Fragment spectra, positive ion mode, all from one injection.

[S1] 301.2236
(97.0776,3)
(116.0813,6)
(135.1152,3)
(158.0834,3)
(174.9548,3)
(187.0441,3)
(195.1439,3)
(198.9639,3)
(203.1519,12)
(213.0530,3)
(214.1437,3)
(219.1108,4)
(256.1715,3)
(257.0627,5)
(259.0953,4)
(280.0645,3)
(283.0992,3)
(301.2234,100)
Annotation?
Low-mass fragments fit 116.0813 C4H10N3O+. It comes off at 1.8 min.

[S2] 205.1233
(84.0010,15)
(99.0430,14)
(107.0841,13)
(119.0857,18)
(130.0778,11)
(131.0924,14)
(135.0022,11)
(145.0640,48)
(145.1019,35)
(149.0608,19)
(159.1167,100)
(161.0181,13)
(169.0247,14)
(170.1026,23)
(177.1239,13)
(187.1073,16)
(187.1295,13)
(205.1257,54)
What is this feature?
Mass differences fit CH2O2 to 159.1167, C4H8 to 149.0608, C2H4O2 to 145.1019. Formula candidates: C13H17O2+ (score 0.80, explains 35%). If C13H17O2+: main product ions: 159.1167 C12H15+, 145.1019 C11H13+, 145.0640 C10H9O+, 119.0857 C9H11+. It comes off at 1.9 min.

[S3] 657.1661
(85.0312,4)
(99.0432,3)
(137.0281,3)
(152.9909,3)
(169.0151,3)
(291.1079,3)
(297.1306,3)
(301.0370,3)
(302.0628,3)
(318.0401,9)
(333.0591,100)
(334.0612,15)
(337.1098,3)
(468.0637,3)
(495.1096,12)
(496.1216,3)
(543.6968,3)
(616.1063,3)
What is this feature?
Mass differences fit C12H20O10 to 333.0591. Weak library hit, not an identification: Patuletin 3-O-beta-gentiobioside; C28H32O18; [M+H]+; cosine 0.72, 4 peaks. It comes off at 2.1 min.

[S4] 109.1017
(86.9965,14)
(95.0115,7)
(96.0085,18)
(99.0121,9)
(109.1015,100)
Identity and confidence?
Tentative composition C8H13+. May be an in-source fragment. It comes off at 2.2 min.

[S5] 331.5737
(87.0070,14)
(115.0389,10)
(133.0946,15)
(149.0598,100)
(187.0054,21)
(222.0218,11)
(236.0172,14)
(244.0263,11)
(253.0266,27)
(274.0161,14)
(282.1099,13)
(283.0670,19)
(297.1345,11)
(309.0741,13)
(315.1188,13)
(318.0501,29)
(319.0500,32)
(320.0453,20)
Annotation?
Low-mass fragments fit 115.0389 C5H7O3+, 87.0070 C3H3O3+. It comes off at 2.3 min.

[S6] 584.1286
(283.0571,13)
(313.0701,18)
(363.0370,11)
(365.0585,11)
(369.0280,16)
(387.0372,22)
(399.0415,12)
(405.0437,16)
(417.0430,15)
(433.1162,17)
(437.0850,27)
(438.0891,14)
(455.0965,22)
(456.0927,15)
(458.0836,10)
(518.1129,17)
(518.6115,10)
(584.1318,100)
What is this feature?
No confident match or formula. It comes off at 2.3 min.

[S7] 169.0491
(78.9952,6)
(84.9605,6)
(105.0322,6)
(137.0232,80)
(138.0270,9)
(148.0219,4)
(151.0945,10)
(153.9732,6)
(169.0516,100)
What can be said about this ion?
Mass differences fit CH4O to 137.0232. Formula candidates: C8H9O4+ (score 0.29, explains 33%). It comes off at 2.4 min.

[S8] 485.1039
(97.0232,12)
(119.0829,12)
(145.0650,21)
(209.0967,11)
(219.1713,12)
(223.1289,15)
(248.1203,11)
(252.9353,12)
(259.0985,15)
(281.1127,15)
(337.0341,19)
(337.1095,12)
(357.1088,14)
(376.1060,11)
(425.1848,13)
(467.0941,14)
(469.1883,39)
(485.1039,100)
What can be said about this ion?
Tentative composition C22H22NaO11+. Another ion of the same compound would help confirm this. It comes off at 2.6 min.

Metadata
Species: Citrus sinensis
Instrument: maXis 4G
Preparation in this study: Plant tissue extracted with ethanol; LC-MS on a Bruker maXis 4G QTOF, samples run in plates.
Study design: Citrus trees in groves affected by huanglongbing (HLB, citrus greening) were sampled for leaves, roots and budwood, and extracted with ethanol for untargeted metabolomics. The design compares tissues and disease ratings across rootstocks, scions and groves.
Material: Leaf
Genotype: rootstock: Swingle
Health: Sick
Hlb disease rating: 3
Strain: Hamlin
Title: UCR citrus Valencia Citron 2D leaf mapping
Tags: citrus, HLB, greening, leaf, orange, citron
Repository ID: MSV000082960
